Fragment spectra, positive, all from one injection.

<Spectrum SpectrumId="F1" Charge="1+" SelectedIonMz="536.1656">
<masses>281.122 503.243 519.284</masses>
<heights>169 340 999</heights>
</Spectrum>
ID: Likely siloxane background ion. A better scan would help confirm this. Eluted at 133 s.

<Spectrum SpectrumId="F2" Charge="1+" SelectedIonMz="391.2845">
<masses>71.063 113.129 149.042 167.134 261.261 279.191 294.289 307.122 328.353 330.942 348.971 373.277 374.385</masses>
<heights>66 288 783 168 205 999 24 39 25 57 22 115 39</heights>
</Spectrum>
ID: Tentative composition C24H39O4+. A better scan would help confirm this. Much of the strong signal is not assigned to this ion. Eluted at 138 s.

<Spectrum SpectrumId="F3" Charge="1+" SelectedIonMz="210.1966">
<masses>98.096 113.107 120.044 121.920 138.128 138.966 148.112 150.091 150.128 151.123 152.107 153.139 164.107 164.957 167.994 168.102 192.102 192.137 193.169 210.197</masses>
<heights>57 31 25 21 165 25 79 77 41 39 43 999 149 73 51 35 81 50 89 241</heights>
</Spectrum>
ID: Tentative composition C12H24N3+. A better scan would help confirm this. Eluted at 140 s.
Assigned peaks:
98.096 C6H12N+ (loss of C6H12N2)
138.128 C9H16N+ (loss of C3H8N2)
150.128 C10H16N+ (loss of C2H8N2)
153.139 C9H17N2+ (loss of C3H7N)
193.169 C12H21N2+ (loss of NH3)
210.197 C12H24N3+ (precursor)

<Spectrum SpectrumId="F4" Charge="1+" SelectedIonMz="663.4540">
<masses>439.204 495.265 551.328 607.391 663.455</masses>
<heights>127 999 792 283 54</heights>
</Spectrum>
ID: [M+H]+ of C42H63O4P, probably Tris(2,4-di-tert-butylphenyl)phosphate, CC(C)(C)c1ccc(OP(=O)(Oc2ccc(C(C)(C)C)cc2C(C)(C)C)Oc2ccc(C(C)(C)C)cc2C(C)(C)C)c(C(C)(C)C)c1. Class: Organic phosphoric acids and derivatives. Eluted at 142 s.
Possible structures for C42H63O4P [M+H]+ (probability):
Tris(2,4-di-tert-butylphenyl)phosphate, CC(C)(C)c1ccc(OP(=O)(Oc2ccc(C(C)(C)C)cc2C(C)(C)C)Oc2ccc(C(C)(C)C)cc2C(C)(C)C)c(C(C)(C)C)c1 (0.80)
tris(3,5-ditert-butylphenyl) phosphate, CC(C)(C)c1cc(OP(=O)(Oc2cc(C(C)(C)C)cc(C(C)(C)C)c2)Oc2cc(C(C)(C)C)cc(C(C)(C)C)c2)cc(C(C)(C)C)c1 (0.04)
something else (0.16)
Assigned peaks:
439.204 C26H32O4P+
495.265 C30H40O4P+ (loss of C12H24)
551.328 C34H48O4P+ (loss of C8H16)
607.391 C38H56O4P+ (loss of C4H8)
663.455 C42H64O4P+ (precursor)

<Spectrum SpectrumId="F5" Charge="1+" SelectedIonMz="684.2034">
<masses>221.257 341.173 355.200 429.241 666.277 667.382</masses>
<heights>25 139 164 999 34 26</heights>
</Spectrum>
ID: Likely siloxane background ion. A better scan would help confirm this. Eluted at 144 s.

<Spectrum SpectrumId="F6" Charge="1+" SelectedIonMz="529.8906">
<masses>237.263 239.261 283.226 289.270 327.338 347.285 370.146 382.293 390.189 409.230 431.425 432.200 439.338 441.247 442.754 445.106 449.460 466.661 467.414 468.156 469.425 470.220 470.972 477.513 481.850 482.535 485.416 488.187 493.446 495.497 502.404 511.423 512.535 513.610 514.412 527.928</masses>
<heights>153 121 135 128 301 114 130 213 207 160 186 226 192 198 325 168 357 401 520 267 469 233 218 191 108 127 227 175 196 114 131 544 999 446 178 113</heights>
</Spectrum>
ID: Likely inorganic or metal-containing ion. A better scan would help confirm this. Eluted at 147 s.

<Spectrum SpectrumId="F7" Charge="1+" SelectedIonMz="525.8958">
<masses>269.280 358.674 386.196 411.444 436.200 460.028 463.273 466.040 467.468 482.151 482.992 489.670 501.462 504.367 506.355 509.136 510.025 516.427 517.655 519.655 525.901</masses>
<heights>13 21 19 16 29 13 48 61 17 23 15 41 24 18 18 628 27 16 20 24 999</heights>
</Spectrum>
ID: Likely inorganic or metal-containing ion. A better scan would help confirm this. Eluted at 148 s.

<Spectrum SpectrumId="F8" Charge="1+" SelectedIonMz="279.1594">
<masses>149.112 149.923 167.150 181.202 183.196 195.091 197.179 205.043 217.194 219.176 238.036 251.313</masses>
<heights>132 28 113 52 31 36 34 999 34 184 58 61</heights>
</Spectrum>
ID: Tentative composition C16H23O4+. A better scan would help confirm this. Much of the strong signal is not assigned to this ion. Eluted at 152 s.

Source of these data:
Sample origin: Homo sapiens
MS platform: LTQ Orbitrap Velos
Treatment: mock infection
Material: primary human airway epithelial cells
Method: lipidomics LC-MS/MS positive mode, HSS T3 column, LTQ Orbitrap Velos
Time: 12 h
Project: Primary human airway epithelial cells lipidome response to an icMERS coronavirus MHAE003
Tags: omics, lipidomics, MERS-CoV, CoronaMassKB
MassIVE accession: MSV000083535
